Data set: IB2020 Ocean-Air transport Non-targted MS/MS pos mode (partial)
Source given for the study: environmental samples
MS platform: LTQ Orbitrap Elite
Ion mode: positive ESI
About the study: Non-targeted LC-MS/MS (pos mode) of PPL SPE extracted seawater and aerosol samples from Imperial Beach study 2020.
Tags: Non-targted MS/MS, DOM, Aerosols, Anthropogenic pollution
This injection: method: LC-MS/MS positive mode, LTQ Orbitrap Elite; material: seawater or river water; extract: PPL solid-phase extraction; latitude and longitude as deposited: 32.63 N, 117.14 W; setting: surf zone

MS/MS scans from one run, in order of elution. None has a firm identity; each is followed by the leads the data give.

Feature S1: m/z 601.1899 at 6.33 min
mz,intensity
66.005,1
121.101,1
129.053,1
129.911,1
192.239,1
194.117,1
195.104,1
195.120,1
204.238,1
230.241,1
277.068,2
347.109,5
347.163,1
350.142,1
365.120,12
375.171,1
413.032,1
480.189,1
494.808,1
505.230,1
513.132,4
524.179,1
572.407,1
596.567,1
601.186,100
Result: Tentative composition C28H34NaO13+. A better scan would help confirm this.
Annotated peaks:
- m/z 121.101 C9H13+
- m/z 347.109 C16H20NaO7+
- m/z 347.163 C23H23O3+
- m/z 365.120 C16H22NaO8+
- m/z 601.186 precursor

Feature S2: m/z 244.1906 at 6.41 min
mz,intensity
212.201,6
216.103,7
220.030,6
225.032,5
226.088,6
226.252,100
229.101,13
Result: Tentative composition C13H26NO3+. A better scan would help confirm this.

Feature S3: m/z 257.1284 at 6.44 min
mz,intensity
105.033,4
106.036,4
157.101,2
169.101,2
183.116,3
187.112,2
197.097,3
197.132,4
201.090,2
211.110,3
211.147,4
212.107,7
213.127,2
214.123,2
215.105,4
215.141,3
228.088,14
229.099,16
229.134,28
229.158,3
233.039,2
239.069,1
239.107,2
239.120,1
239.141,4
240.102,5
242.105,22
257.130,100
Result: The ion is C15H17N2O2+.

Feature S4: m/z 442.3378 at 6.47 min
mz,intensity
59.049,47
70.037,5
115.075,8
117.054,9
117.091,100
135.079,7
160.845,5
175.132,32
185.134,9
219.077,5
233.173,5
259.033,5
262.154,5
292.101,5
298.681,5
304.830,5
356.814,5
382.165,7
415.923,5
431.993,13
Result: [M+NH4]+ of C21H44O8, probably PPG (7), CC(O)COC(C)COC(C)COC(C)COC(C)COC(C)COC(C)CO. Class: Organooxygen compounds.
Structure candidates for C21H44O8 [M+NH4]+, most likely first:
- PPG (7), CC(O)COC(C)COC(C)COC(C)COC(C)COC(C)COC(C)CO (87%)
- something else (13%)
Annotated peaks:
- m/z 59.049 C3H7O+
- m/z 115.075 C6H11O2+
- m/z 117.054 C5H9O3+
- m/z 117.091 C6H13O2+
- m/z 135.079 C9H11O+
- m/z 175.132 C9H19O3+
- m/z 233.173 C12H25O4+

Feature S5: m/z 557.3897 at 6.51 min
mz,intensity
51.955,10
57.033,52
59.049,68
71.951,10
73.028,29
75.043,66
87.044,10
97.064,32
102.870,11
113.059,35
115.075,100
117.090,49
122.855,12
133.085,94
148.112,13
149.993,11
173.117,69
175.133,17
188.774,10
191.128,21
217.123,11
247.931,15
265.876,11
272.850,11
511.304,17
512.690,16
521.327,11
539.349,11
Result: C27H57O11+; most likely C27H56O11 as [M+H]+. No structure assigned.
Annotated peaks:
- m/z 57.033 C3H5O+
- m/z 59.049 C3H7O+
- m/z 73.028 C3H5O2+
- m/z 75.043 C3H7O2+
- m/z 87.044 C4H7O2+
- m/z 97.064 C6H9O+
- m/z 113.059 C6H9O2+
- m/z 115.075 C6H11O2+
- m/z 117.090 C6H13O2+
- m/z 133.085 C6H13O3+
- m/z 173.117 C9H17O3+
- m/z 191.128 C9H19O4+

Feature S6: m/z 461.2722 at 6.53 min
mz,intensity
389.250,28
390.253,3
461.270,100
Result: [M+Na]+ of C21H42O9; a weak lead is CCCCCCOCCOCCOCCOCCOCCOCCOCCC(=O)O or something close to it. Class: Carboxylic acids and derivatives.
Structure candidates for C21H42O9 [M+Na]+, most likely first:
- CCCCCCOCCOCCOCCOCCOCCOCCOCCC(=O)O (38%)
- CC(O)COC(C)COC(C)COC(C)COC(C)COC(C)COCCC(=O)O (17%)
- CC(O)COC(C)COC(C)COC(C)COC(C)COC(C)COC(C)C(=O)O (in silico) (3%)
- something else (42%)
Annotated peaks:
- m/z 389.250 C18H38NaO7+ (loss of C3H4O2)
- m/z 461.270 precursor

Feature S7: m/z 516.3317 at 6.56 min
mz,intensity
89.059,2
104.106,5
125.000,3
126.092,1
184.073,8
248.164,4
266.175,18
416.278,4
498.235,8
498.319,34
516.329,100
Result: Tentative composition C30H46NO6+.
Annotated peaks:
- m/z 104.106 C5H14NO+
- m/z 184.073 C9H12O4+•
- m/z 248.164 C15H22NO2+
- m/z 266.175 C15H24NO3+
- m/z 416.278 C25H38NO4+
- m/z 498.319 C30H44NO5+ (loss of H2O)
- m/z 516.329 precursor

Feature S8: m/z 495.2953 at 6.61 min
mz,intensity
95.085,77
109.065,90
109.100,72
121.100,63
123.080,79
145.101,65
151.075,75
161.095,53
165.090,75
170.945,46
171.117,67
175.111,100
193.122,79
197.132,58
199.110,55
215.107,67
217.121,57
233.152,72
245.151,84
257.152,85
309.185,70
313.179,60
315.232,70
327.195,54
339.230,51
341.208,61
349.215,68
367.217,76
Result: Tentative composition C27H43O8+.
Annotated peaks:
- m/z 95.085 C7H11+
- m/z 109.065 C7H9O+
- m/z 109.100 C8H13+
- m/z 121.100 C9H13+
- m/z 123.080 C8H11O+
- m/z 145.101 C11H13+
- m/z 151.075 C9H11O2+
- m/z 161.095 C11H13O+
- m/z 165.090 C10H13O2+
- m/z 171.117 C13H15+
- m/z 175.111 C12H15O+
- m/z 193.122 C12H17O2+
- m/z 197.132 C15H17+
- m/z 199.110 C14H15O+
- m/z 217.121 C14H17O2+
- m/z 257.152 C17H21O2+
- m/z 315.232 C21H31O2+
- m/z 349.215 C24H29O2+

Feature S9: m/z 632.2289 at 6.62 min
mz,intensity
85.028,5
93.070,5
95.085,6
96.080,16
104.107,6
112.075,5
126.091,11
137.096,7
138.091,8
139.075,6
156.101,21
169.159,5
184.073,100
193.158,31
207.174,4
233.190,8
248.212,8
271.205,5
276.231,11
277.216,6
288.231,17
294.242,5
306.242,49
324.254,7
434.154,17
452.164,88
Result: Mass differences fit C6H12O6 to 452.164. Low-mass fragments fit 156.101 C8H14NO2+, 138.091 C8H12NO+, 137.096 C9H13O+, 126.091 C7H12NO+, 112.075 C6H10NO+, 104.107 C5H14NO+, 96.080 C6H10N+, 95.085 C7H11+, 85.028 C4H5O2+. No formula scored well. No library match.

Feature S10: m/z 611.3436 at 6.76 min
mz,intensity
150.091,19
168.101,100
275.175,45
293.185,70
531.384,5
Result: C33H47N4O7+; most likely C33H46N4O7 as [M+H]+. No structure assigned. A better scan would help confirm this.
Annotated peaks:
- m/z 150.091 C9H12NO+
- m/z 168.101 C9H14NO2+
- m/z 275.175 C16H23N2O2+
- m/z 293.185 C16H25N2O3+

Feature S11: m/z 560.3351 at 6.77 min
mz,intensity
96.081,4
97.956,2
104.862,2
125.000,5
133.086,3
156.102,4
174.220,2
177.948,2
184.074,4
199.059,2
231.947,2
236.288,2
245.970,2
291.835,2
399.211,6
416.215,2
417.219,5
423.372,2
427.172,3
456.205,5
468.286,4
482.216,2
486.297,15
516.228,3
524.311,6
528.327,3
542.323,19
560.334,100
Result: Mass differences fit H2O to 542.323, 2 H2O to 524.311. Low-mass fragments fit 156.102 C8H14NO2+, 96.081 C6H10N+. No formula scored well. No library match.

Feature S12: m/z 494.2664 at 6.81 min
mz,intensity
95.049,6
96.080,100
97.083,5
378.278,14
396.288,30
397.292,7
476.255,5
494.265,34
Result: Mass differences fit H3PO4 to 396.288. Formula candidates: C26H41NO6P+ (score 0.88, explains 88%). The first would be C26H40NO6P as [M+H]+. Assuming C26H41NO6P+: main product ions: 476.255 C26H39NO5P+, 396.288 C26H38NO2+, 96.080 C6H10N+, 95.049 C6H7O+. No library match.

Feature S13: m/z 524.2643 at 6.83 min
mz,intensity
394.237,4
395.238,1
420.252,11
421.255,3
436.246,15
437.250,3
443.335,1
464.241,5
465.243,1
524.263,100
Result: Tentative composition C30H38NO7+.
Annotated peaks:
- m/z 394.237 C25H32NO3+
- m/z 420.252 C27H34NO3+
- m/z 436.246 C27H34NO4+ (loss of C3H4O3)
- m/z 464.241 C28H34NO5+ (loss of C2H4O2)
- m/z 524.263 precursor

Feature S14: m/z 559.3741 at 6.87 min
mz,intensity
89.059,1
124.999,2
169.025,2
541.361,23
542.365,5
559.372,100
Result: Tentative composition C32H51N2O6+.
Structure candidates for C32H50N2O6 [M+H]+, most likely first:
- CC1CC(C)CC(C)C(O)C(C#N)=CC=CCC(C2CCCC2C(=O)N2CCOCC2)OC(=O)CC(O)C(C)C1 (12%)
- CC1(C)CC(C(CC(=O)O)NC(=O)CON=C2C=C3CCC4C(CCC5(C)C4CCC5(C)O)C3(C)CC2)CCO1 (4%)
- something else (84%)
Annotated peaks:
- m/z 541.361 C32H49N2O5+ (loss of H2O)
- m/z 559.372 precursor

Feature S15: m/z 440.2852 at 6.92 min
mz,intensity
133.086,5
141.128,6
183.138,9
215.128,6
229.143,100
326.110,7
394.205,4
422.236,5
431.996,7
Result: C20H42NO9+; most likely C20H38O9 as [M+NH4]+. No structure assigned.
Structure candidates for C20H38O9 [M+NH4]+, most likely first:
- O=C(O)CCCCCCCCC(=O)OCCOCCOCCOCCOCCO (48%)
- something else (52%)
Annotated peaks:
- m/z 133.086 C6H13O3+
- m/z 141.128 C9H17O+
- m/z 183.138 C11H19O2+
- m/z 215.128 C11H19O4+
- m/z 229.143 C12H21O4+

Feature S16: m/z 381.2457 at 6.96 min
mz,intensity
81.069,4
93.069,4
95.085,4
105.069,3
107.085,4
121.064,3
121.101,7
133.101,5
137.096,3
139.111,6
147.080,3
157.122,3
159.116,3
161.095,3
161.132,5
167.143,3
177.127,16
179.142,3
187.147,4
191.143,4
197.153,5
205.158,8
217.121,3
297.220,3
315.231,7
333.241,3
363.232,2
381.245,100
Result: Mass differences fit CH4S to 333.241. Formula candidates: C22H37O3S+ (score 0.75, explains 100%). Assuming C22H37O3S+: assigned ions: 333.241 C21H33O3+, 315.231 C21H31O2+, 297.220 C21H29O+, 217.121 C14H17O2+, 205.158 C14H21O+, 197.153 C12H21O2+, 191.143 C13H19O+, 187.147 C14H19+, 179.142 C12H19O+, 177.127 C12H17O+, 167.143 C11H19O+, 161.132 C12H17+, 161.095 C11H13O+, 159.116 C12H15+, 157.122 C9H17O2+, 147.080 C10H11O+, 139.111 C9H15O+, 137.096 C9H13O+, 133.101 C10H13+, 121.101 C9H13+, 121.064 C8H9O+, 107.085 C8H11+, 105.069 C8H9+, 95.085 C7H11+, 93.069 C7H9+, 81.069 C6H9+. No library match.

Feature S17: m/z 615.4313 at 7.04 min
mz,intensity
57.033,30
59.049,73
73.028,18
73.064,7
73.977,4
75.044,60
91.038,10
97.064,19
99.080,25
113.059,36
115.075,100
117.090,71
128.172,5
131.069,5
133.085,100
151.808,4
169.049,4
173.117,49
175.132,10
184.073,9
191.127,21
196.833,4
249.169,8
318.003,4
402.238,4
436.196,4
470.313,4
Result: [M+H]+ of C30H62O12; a weak lead is CC(O)COC(C)COC(C)COC(COCC(C)OCC(C)OC(C)CO)COCC(C)OCC(C)OC(C)CO or something close to it.
Structure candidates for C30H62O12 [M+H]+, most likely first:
- CC(O)COC(C)COC(C)COCC(COCC(C)OCC(C)OCC(C)O)OCC(C)OCC(C)OCC(C)O (7%)
- CC(CO)OCC(C)OCC(C)OCC(C)OCC(C)OCC(C)OCC(C)OCC(C)OCC(C)OCC(O)CO (in silico) (5%)
- COCCOCC(O)COC(C)COC(C)COC(C)COC(C)COC(C)COC(C)COC(C)COC(C)CO (4%)
- CC(O)COC(C)COC(C)COC(COCC(C)OCC(C)OC(C)CO)COCC(C)OCC(C)OC(C)CO (3%)
- something else (81%)
Annotated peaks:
- m/z 57.033 C3H5O+
- m/z 59.049 C3H7O+
- m/z 73.028 C3H5O2+
- m/z 73.064 C4H9O+
- m/z 75.044 C3H7O2+
- m/z 91.038 C3H7O3+
- m/z 97.064 C6H9O+
- m/z 99.080 C6H11O+
- m/z 113.059 C6H9O2+
- m/z 115.075 C6H11O2+
- m/z 117.090 C6H13O2+
- m/z 131.069 C6H11O3+
- m/z 133.085 C6H13O3+
- m/z 169.049 C8H9O4+
- m/z 173.117 C9H17O3+
- m/z 175.132 C9H19O3+
- m/z 191.127 C9H19O4+
- m/z 249.169 C12H25O5+

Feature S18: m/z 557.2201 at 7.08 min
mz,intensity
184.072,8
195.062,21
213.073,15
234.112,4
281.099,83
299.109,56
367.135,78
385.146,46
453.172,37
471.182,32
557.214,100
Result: Formula candidates: C24H38NaO13+ (score 0.35, explains 87%). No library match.

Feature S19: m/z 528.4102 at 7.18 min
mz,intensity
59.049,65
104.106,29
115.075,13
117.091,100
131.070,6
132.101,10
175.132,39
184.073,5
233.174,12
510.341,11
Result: Tentative composition C26H58NO9+.
Annotated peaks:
- m/z 59.049 C3H7O+
- m/z 115.075 C6H11O2+
- m/z 117.091 C6H13O2+
- m/z 131.070 C6H11O3+
- m/z 175.132 C9H19O3+
- m/z 233.174 C12H25O4+
